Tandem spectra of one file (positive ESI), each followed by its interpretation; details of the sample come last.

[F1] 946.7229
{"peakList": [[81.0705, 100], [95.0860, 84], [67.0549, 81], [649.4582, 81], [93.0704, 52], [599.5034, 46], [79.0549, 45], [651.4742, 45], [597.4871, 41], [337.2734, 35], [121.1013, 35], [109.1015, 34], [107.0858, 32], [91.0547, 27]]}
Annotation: By mass alone: 121.1013 C9H13+, 109.1015 C8H13+, 107.0858 C8H11+, 95.0860 C7H11+, 93.0704 C7H9+, 91.0547 C7H7+, 81.0705 C6H9+, 79.0549 C6H7+, 67.0549 C5H7+. Elutes at 682 s.

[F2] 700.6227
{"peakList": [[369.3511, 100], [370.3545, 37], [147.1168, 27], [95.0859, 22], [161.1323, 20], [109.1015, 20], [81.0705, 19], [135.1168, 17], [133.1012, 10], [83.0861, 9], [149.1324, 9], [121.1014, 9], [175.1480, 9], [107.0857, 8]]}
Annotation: C45H82NO4+; most likely C45H78O4 as [M+NH4]+. No structure assigned. Estimated probability 0.80. Elutes at 685 s.
Peak formulas, by exact mass: 369.3511 C27H45+; 175.1480 C13H19+; 161.1323 C12H17+; 149.1324 C11H17+; 147.1168 C11H15+; 135.1168 C10H15+; 133.1012 C10H13+; 121.1014 C9H13+; 109.1015 C8H13+; 107.0857 C8H11+; 95.0859 C7H11+; 83.0861 C6H11+; 81.0705 C6H9+

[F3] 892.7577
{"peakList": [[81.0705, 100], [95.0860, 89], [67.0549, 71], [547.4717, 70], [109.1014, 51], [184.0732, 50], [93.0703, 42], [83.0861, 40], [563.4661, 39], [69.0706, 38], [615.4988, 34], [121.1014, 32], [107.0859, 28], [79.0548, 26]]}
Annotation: By mass alone: 121.1014 C9H13+, 109.1014 C8H13+, 107.0859 C8H11+, 95.0860 C7H11+, 93.0703 C7H9+, 83.0861 C6H11+, 81.0705 C6H9+, 79.0548 C6H7+, 69.0706 C5H9+, 67.0549 C5H7+. Elutes at 683 s.

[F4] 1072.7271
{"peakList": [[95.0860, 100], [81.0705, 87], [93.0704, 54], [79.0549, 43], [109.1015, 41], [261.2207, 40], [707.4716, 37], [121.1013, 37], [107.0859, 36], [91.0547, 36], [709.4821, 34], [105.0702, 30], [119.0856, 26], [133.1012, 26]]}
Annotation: By mass alone: 133.1012 C10H13+, 121.1013 C9H13+, 119.0856 C9H11+, 109.1015 C8H13+, 107.0859 C8H11+, 105.0702 C8H9+, 95.0860 C7H11+, 93.0704 C7H9+, 91.0547 C7H7+, 81.0705 C6H9+, 79.0549 C6H7+. Elutes at 685 s.

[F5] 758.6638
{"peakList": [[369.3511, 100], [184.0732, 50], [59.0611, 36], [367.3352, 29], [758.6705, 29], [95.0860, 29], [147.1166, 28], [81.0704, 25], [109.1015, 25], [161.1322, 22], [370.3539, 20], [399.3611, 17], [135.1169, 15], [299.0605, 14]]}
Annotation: By mass alone: 135.1169 C10H15+, 109.1015 C8H13+, 95.0860 C7H11+, 81.0704 C6H9+, 59.0611 C2H7N2+. Elutes at 682 s.

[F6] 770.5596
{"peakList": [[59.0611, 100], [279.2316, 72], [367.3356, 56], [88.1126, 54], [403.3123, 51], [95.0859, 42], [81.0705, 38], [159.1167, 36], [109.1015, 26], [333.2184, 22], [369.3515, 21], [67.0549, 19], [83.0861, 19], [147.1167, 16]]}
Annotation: By mass alone: 109.1015 C8H13+, 95.0859 C7H11+, 88.1126 C5H14N+, 83.0861 C6H11+, 81.0705 C6H9+, 67.0549 C5H7+, 59.0611 C2H7N2+. Elutes at 683 s.

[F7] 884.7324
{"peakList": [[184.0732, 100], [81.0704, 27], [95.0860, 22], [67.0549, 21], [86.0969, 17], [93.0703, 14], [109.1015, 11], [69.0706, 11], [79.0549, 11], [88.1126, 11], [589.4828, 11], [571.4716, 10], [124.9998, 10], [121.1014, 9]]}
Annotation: By mass alone: 121.1014 C9H13+, 109.1015 C8H13+, 95.0860 C7H11+, 93.0703 C7H9+, 88.1126 C5H14N+, 86.0969 C5H12N+, 81.0704 C6H9+, 79.0549 C6H7+, 69.0706 C5H9+, 67.0549 C5H7+. Elutes at 691 s.

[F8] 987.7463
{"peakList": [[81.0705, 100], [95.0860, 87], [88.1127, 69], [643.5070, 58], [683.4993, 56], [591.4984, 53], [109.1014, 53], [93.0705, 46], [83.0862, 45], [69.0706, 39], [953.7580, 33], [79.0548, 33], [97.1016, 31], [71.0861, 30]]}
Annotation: Neutral losses: H2S to 953.7580. By mass alone: 109.1014 C8H13+, 97.1016 C7H13+, 95.0860 C7H11+, 93.0705 C7H9+, 88.1127 C5H14N+, 83.0862 C6H11+, 81.0705 C6H9+, 79.0548 C6H7+, 71.0861 C5H11+, 69.0706 C5H9+. Elutes at 680 s.

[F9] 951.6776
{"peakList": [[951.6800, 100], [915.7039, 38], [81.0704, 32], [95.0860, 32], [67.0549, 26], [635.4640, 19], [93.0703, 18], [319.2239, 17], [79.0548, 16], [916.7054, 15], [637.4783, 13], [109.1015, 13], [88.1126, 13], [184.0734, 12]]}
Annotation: Neutral losses: HCl to 915.7039. By mass alone: 109.1015 C8H13+, 95.0860 C7H11+, 93.0703 C7H9+, 88.1126 C5H14N+, 81.0704 C6H9+, 79.0548 C6H7+, 67.0549 C5H7+. Elutes at 682 s.

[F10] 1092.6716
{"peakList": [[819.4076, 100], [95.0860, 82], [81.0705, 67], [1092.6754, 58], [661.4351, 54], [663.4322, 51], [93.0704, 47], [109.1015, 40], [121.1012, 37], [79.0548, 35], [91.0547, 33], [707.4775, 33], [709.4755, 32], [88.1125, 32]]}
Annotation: By mass alone: 121.1012 C9H13+, 109.1015 C8H13+, 95.0860 C7H11+, 93.0704 C7H9+, 91.0547 C7H7+, 88.1125 C5H14N+, 81.0705 C6H9+, 79.0548 C6H7+. Elutes at 688 s.

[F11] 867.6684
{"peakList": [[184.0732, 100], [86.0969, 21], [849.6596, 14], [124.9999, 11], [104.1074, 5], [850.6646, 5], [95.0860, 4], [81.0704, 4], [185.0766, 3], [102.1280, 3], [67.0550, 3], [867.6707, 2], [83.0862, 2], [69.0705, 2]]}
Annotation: Neutral losses: H2O to 849.6596. By mass alone: 104.1074 C5H14NO+, 86.0969 C5H12N+. Elutes at 681 s.

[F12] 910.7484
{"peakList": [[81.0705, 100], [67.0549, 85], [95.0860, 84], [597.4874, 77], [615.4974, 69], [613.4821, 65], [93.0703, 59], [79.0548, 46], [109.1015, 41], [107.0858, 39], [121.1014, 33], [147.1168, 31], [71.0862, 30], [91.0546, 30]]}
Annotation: C57H100NO7+; most likely C57H96O7 as [M+NH4]+. No structure assigned. Estimated probability 0.94. Elutes at 690 s.
Peak formulas, by exact mass: 615.4974 C39H67O5+; 613.4821 C39H65O5+; 597.4874 C39H65O4+; 147.1168 C11H15+; 121.1014 C9H13+; 109.1015 C8H13+; 107.0858 C8H11+; 95.0860 C7H11+; 93.0703 C7H9+; 91.0546 C7H7+; 81.0705 C6H9+; 79.0548 C6H7+; 71.0862 C5H11+; 67.0549 C5H7+

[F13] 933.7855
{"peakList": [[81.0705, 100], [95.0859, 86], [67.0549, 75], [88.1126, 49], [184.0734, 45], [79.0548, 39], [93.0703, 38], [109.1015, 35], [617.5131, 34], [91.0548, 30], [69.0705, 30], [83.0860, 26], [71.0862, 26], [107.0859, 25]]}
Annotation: By mass alone: 109.1015 C8H13+, 107.0859 C8H11+, 95.0859 C7H11+, 93.0703 C7H9+, 91.0548 C7H7+, 88.1126 C5H14N+, 83.0860 C6H11+, 81.0705 C6H9+, 79.0548 C6H7+, 71.0862 C5H11+, 69.0705 C5H9+, 67.0549 C5H7+. Elutes at 683 s.

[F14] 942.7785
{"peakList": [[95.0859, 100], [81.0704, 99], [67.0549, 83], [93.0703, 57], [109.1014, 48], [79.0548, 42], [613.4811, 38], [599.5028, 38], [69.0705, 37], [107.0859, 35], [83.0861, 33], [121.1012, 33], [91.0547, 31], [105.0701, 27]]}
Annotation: Ion formula probably C58H104NO8+. Estimated probability 0.57. Elutes at 683 s.
Peak formulas, by exact mass: 613.4811 C39H65O5+; 599.5028 C39H67O4+; 121.1012 C9H13+; 109.1014 C8H13+; 107.0859 C8H11+; 105.0701 C8H9+; 95.0859 C7H11+; 93.0703 C7H9+; 91.0547 C7H7+; 83.0861 C6H11+; 81.0704 C6H9+; 79.0548 C6H7+; 69.0705 C5H9+; 67.0549 C5H7+

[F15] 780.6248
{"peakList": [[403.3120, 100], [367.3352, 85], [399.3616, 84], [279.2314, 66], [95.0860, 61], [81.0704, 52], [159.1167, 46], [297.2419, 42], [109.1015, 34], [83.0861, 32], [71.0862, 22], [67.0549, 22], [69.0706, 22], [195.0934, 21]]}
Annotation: By mass alone: 109.1015 C8H13+, 95.0860 C7H11+, 83.0861 C6H11+, 81.0704 C6H9+, 71.0862 C5H11+, 69.0706 C5H9+, 67.0549 C5H7+. Elutes at 682 s.

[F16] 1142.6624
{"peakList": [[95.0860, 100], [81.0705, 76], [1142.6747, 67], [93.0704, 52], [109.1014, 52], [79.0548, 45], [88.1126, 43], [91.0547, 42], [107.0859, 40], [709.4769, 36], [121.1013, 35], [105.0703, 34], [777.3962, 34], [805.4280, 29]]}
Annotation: By mass alone: 121.1013 C9H13+, 109.1014 C8H13+, 107.0859 C8H11+, 105.0703 C8H9+, 95.0860 C7H11+, 93.0704 C7H9+, 91.0547 C7H7+, 88.1126 C5H14N+, 81.0705 C6H9+, 79.0548 C6H7+. Elutes at 686 s.

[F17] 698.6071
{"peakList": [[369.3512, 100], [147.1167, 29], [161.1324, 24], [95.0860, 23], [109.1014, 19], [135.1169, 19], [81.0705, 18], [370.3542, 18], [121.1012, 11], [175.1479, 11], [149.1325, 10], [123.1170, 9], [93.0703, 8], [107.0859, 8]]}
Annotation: C45H80NO4+; most likely C45H76O4 as [M+NH4]+. No structure assigned. Estimated probability 0.80. Elutes at 686 s.
Peak formulas, by exact mass: 369.3512 C27H45+; 175.1479 C13H19+; 161.1324 C12H17+; 149.1325 C11H17+; 147.1167 C11H15+; 135.1169 C10H15+; 123.1170 C9H15+; 121.1012 C9H13+; 109.1014 C8H13+; 107.0859 C8H11+; 95.0860 C7H11+; 93.0703 C7H9+; 81.0705 C6H9+

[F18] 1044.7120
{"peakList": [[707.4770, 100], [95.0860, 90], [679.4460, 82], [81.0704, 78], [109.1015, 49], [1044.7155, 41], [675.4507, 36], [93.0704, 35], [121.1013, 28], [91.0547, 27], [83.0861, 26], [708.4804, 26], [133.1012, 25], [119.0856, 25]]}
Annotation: By mass alone: 133.1012 C10H13+, 121.1013 C9H13+, 119.0856 C9H11+, 109.1015 C8H13+, 95.0860 C7H11+, 93.0704 C7H9+, 91.0547 C7H7+, 83.0861 C6H11+, 81.0704 C6H9+. Elutes at 679 s.

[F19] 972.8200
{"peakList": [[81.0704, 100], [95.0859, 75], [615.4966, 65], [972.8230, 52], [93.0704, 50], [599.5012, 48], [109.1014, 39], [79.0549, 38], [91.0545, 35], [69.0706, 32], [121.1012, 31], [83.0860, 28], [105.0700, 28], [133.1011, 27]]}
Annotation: By mass alone: 121.1012 C9H13+, 109.1014 C8H13+, 105.0700 C8H9+, 95.0859 C7H11+, 93.0704 C7H9+, 91.0545 C7H7+, 83.0860 C6H11+, 81.0704 C6H9+, 79.0549 C6H7+, 69.0706 C5H9+. Elutes at 687 s.

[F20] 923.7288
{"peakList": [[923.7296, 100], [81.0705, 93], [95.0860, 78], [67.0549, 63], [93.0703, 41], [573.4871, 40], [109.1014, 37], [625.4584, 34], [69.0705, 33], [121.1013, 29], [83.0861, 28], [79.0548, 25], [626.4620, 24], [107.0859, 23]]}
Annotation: Ion formula probably C56H100NaO8+. Elutes at 689 s.
Peak formulas, by exact mass: 923.7296 C56H100NaO8+ (precursor); 121.1013 C9H13+; 109.1014 C8H13+; 107.0859 C8H11+; 95.0860 C7H11+; 93.0703 C7H9+; 83.0861 C6H11+; 81.0705 C6H9+; 79.0548 C6H7+; 69.0705 C5H9+; 67.0549 C5H7+

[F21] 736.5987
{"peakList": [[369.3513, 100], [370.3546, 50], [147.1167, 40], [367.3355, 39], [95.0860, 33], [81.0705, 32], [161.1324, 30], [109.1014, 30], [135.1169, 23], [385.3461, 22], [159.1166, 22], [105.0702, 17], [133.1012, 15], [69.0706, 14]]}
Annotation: Ion formula probably C42H83NNaO7+. This ion alone may not settle the call. Estimated probability 0.85. Elutes at 681 s.
Peak formulas, by exact mass: 161.1324 C12H17+; 159.1166 C12H15+; 147.1167 C11H15+; 135.1169 C10H15+; 133.1012 C10H13+; 109.1014 C8H13+; 105.0702 C8H9+; 95.0860 C7H11+; 81.0705 C6H9+; 69.0706 C5H9+

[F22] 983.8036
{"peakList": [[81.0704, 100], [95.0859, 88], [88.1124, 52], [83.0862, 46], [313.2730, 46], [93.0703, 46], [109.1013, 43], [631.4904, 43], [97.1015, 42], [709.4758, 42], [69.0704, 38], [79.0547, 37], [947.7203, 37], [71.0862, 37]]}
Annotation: By mass alone: 109.1013 C8H13+, 97.1015 C7H13+, 95.0859 C7H11+, 93.0703 C7H9+, 88.1124 C5H14N+, 83.0862 C6H11+, 81.0704 C6H9+, 79.0547 C6H7+, 71.0862 C5H11+, 69.0704 C5H9+. Elutes at 681 s.

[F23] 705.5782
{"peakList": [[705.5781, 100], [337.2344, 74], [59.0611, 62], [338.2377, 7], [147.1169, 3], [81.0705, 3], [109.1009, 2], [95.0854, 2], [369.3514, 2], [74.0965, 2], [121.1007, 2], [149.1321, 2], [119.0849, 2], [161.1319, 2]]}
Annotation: C45H78NaO4+; most likely C45H78O4 as [M+Na]+. No structure assigned. Estimated probability 0.74. Elutes at 685 s.
Peak formulas, by exact mass: 705.5781 C45H78NaO4+ (precursor); 337.2344 C18H34NaO4+; 147.1169 C11H15+; 81.0705 C6H9+

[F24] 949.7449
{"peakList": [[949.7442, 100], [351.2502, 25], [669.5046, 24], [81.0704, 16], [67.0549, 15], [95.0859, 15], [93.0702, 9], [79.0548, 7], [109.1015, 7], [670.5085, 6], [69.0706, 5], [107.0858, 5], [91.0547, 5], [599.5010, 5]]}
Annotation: Ion formula probably C58H102NaO8+. This ion alone may not settle the call. Estimated probability 0.72. Elutes at 687 s.
Peak formulas, by exact mass: 949.7442 C58H102NaO8+ (precursor); 669.5046 C40H70NaO6+; 351.2502 C19H36NaO4+; 109.1015 C8H13+; 107.0858 C8H11+; 95.0859 C7H11+; 93.0702 C7H9+; 91.0547 C7H7+; 81.0704 C6H9+; 79.0548 C6H7+; 69.0706 C5H9+; 67.0549 C5H7+

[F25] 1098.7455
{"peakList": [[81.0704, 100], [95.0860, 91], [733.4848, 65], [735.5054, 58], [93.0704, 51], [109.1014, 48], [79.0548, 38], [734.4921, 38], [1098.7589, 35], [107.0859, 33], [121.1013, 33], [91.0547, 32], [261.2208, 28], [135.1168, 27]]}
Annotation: By mass alone: 135.1168 C10H15+, 121.1013 C9H13+, 109.1014 C8H13+, 107.0859 C8H11+, 95.0860 C7H11+, 93.0704 C7H9+, 91.0547 C7H7+, 81.0704 C6H9+, 79.0548 C6H7+. Elutes at 685 s.

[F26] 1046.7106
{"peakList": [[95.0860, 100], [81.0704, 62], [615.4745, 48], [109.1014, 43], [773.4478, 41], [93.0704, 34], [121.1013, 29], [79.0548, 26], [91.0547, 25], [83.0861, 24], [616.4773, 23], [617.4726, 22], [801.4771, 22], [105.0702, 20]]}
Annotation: By mass alone: 121.1013 C9H13+, 109.1014 C8H13+, 105.0702 C8H9+, 95.0860 C7H11+, 93.0704 C7H9+, 91.0547 C7H7+, 83.0861 C6H11+, 81.0704 C6H9+, 79.0548 C6H7+. Elutes at 690 s.

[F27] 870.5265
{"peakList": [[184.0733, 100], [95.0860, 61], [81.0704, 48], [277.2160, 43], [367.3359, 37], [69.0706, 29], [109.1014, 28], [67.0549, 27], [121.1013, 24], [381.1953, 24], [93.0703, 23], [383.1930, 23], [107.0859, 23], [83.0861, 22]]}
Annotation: By mass alone: 121.1013 C9H13+, 109.1014 C8H13+, 107.0859 C8H11+, 95.0860 C7H11+, 93.0703 C7H9+, 83.0861 C6H11+, 81.0704 C6H9+, 69.0706 C5H9+, 67.0549 C5H7+. Elutes at 690 s.

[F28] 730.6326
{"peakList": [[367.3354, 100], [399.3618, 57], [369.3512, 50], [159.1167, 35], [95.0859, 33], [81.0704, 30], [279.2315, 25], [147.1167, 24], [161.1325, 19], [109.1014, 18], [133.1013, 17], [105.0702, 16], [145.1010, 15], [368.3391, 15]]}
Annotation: C46H84NO5+; most likely C46H80O5 as [M+NH4]+. No structure assigned. Estimated probability 0.74. Elutes at 681 s.
Peak formulas, by exact mass: 399.3618 C28H47O+; 369.3512 C27H45+; 367.3354 C27H43+; 279.2315 C18H31O2+; 161.1325 C12H17+; 159.1167 C12H15+; 147.1167 C11H15+; 145.1010 C11H13+; 133.1013 C10H13+; 109.1014 C8H13+; 105.0702 C8H9+; 95.0859 C7H11+; 81.0704 C6H9+

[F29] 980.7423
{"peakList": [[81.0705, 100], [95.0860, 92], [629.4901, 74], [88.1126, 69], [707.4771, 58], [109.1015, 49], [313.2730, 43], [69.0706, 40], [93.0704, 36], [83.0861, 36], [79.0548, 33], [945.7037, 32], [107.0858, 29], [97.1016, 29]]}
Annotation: Ion formula probably C58H103NNaO9+. This ion alone may not settle the call. Estimated probability 0.69. Elutes at 680 s.
Peak formulas, by exact mass: 629.4901 C41H66NaO3+; 313.2730 C19H37O3+; 109.1015 C8H13+; 107.0858 C8H11+; 97.1016 C7H13+; 95.0860 C7H11+; 93.0704 C7H9+; 88.1126 C5H14N+; 83.0861 C6H11+; 81.0705 C6H9+; 79.0548 C6H7+; 69.0706 C5H9+

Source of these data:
Organism or sample type: Homo sapiens
Study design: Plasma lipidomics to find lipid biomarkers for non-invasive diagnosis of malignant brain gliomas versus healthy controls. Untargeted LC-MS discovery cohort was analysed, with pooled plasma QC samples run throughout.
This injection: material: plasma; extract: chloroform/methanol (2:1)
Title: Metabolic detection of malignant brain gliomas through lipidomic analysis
Keywords: Malignant brain gliomas, Lipidomics
